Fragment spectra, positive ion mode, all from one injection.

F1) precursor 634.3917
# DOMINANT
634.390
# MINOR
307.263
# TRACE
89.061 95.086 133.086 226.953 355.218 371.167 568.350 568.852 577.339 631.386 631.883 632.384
Low-mass fragments fit 133.086 C6H13O3+, 95.086 C7H11+. Possible markers: 133.086 (polyethylene glycol unit). Elutes at 403 s.

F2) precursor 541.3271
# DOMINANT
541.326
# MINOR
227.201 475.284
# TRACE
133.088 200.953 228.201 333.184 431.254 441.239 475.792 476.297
Candidate ion formulas, none certain: C31H45N2O6+, score 0.42. Elutes at 413 s.

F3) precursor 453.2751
# DOMINANT
453.274 [C27H37N2O4+ (precursor)]
# MAJOR
227.201 [C14H27O2+]
# MINOR
228.205
# TRACE
89.060 95.086 133.086 161.065 174.072 229.203 277.098 450.269 450.767
[M+H]+ of C27H36N2O4; best candidate, uncertain: Repaglinide, CCOc1cc(CC(=O)NC(CC(C)C)c2ccccc2N2CCCCC2)ccc1C(=O)O. This scan alone may not settle the call. Elutes at 414 s.
Possible structures for C27H36N2O4 [M+H]+ (probability): Repaglinide, CCOc1cc(CC(=O)NC(CC(C)C)c2ccccc2N2CCCCC2)ccc1C(=O)O: 0.56; none of these: 0.44

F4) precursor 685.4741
# DOMINANT
227.201 [C14H27O2+]
# MAJOR
228.204
# MINOR
133.086 [C6H13O3+] 619.404 [C32H59O11+ (C2H10O2 lost)]
# TRACE
89.061 620.408
[M+H]+ of C34H68O13; probably CCCCCCCCCCCC(=O)OCCOCCOCCOCCOCCOCCOCCOCCOCCOCCOCCO or a near isomer. Likely class: Fatty Acyls. Elutes at 416 s.
Possible structures for C34H68O13 [M+H]+ (probability): CCCCCCCCCCCC(=O)OCCOCCOCCOCCOCCOCCOCCOCCOCCOCCOCCO: 0.73; none of these: 0.27

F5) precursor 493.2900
# DOMINANT
251.066 [C7H17NaO6P+]
# MAJOR
171.099 [C7H16NaO3+] 363.190 [C15H33NaO6P+ (C7H14O2 lost)] 493.293 [C22H47NaO8P+ (precursor)]
# MINOR
120.966 153.087 [C7H14NaO2+] 233.054 [C7H15NaO5P+] 252.069 364.196 381.167
# TRACE
233.092 265.083 382.172
Likely formula C22H47O8P ([M+Na]+, ion C22H47NaO8P+). Elutes at 422 s.

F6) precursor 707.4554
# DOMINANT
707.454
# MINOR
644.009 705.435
Ion formula probably C34H68NaO13+. This scan alone may not settle the call. Elutes at 422 s.

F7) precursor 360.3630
# DOMINANT
119.086 [C9H11+]
# MAJOR
240.269 [C16H34N+ (C9H12 lost)]
# MINOR
91.057 115.055 117.071 [C9H9+] 120.088 242.285
# TRACE
104.061
[M]+ of C25H46N; a weak lead is (4-ethylphenyl)methyl-dimethyl-tetradecylazanium, CCCCCCCCCCCCCC[N+](C)(C)Cc1ccc(CC)cc1 or something close to it. Elutes at 440 s.
Possible structures for C25H46N [M]+ (probability): (4-ethylphenyl)methyl-dimethyl-tetradecylazanium, CCCCCCCCCCCCCC[N+](C)(C)Cc1ccc(CC)cc1: 0.61; none of these: 0.39

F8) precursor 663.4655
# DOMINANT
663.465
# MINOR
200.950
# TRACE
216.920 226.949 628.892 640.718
Ion formula probably C33H68NaO11+. Another ion of the same compound would help confirm this. Elutes at 464 s.

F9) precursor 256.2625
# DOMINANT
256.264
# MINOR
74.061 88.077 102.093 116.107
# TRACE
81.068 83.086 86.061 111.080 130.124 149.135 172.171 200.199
Composition C16H34NO+; not identified further. This scan alone may not settle the call. Elutes at 466 s.

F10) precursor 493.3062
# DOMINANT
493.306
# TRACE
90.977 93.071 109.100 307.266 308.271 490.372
Ion formula probably C30H41N2O4+. This scan alone may not settle the call. Elutes at 473 s.

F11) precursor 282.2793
# DOMINANT
69.071 83.087 93.071 95.086 [C7H11+ (C11H25NO lost)] 97.065 [C6H9O+ (C12H27N lost)] 97.102 [C7H13+ (C11H23NO lost)] 107.086 [C8H11+ (C10H25NO lost)] 121.101 [C9H13+ (C9H23NO lost)] 135.118 149.132 [C11H17+ (C7H19NO lost)] 282.280 [C18H36NO+ (precursor)]
# MAJOR
81.071 86.061 100.076 [C5H10NO+ (C13H26 lost)] 109.102 [C8H13+ (C10H23NO lost)] 111.081 114.092 [C6H12NO+ (C12H24 lost)] 125.097 [C8H13O+ (C10H23N lost)] 128.107 [C7H14NO+ (C11H22 lost)] 139.112 [C9H15O+ (C9H21N lost)] 163.148 240.269 [C16H34N+ (C2H2O lost)]
Likely formula C18H35NO ([M+H]+, ion C18H36NO+). This scan alone may not settle the call. Elutes at 476 s.

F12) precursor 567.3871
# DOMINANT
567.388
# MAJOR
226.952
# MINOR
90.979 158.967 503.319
Ion formula probably C30H56NaO8+. This scan alone may not settle the call. Elutes at 485 s.

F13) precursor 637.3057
# DOMINANT
581.243 [C29H43O8P2+ (C4H8 lost)]
# MAJOR
337.024 [C11H15O8P2+] 393.086 [C15H23O8P2+] 525.180 [C25H35O8P2+ (C8H16 lost)] 582.247 637.306 [C33H51O8P2+ (precursor)]
# MINOR
147.117 [C11H15+] 239.048 394.090 469.120 526.184 583.247
# TRACE
295.110 338.030
Ion formula probably C33H51O8P2+. Elutes at 491 s.
Possible structures for C33H50O8P2 [M+H]+ (probability): CC(C)(C)c1ccc(OP2(=O)OCC3(CO2)COP(=O)(Oc2ccc(C(C)(C)C)cc2C(C)(C)C)OC3)c(C(C)(C)C)c1: 0.47; none of these: 0.53

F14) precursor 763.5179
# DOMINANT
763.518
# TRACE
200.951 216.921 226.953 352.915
Ion formula probably C38H76NaO13+. This scan alone may not settle the call. Elutes at 492 s.

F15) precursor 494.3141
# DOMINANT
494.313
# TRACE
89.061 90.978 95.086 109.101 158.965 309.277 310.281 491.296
Low-mass fragments fit 109.101 C8H13+, 95.086 C7H11+. Elutes at 494 s.

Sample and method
Source given for the study: Marine Sediment
Instrument: impact
This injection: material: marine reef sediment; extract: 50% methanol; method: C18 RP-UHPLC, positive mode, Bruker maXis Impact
Dataset: SEED Sediment Samples Dec 2018
Keywords: Marine Sediment, Reef, Soil
Accession: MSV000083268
